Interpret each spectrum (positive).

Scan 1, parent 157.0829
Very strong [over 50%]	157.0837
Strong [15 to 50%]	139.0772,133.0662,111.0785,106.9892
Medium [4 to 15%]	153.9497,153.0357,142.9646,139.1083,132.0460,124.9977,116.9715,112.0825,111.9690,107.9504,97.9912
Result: Ion formula probably C6H14NaO3+. A better scan would help confirm this. Retention 893 s.

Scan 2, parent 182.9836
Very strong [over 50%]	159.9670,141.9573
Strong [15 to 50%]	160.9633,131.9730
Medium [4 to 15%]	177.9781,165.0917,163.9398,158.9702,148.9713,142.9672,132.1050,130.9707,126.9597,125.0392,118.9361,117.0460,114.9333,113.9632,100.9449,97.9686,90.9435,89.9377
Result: Reads as inorganic or metal-containing ion. (p = 0.80). Retention 894 s.

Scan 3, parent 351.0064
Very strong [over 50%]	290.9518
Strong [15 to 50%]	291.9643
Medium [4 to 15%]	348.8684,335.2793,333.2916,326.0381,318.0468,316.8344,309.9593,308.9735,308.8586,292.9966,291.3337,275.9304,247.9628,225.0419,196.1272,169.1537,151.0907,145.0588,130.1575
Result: Reads as inorganic or metal-containing ion. A better scan would help confirm this. (p = 0.62). Retention 895 s.

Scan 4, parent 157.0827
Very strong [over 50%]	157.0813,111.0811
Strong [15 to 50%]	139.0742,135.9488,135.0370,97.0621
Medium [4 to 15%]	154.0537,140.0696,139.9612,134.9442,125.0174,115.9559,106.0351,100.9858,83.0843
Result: Ion formula probably C6H14NaO3+. A better scan would help confirm this. Retention 896 s.

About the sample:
Organism listed for the study: Sediment community
Acquired on: maXis
Sample: extract: ethyl acetate; material: sediment extract; method: maXis
Data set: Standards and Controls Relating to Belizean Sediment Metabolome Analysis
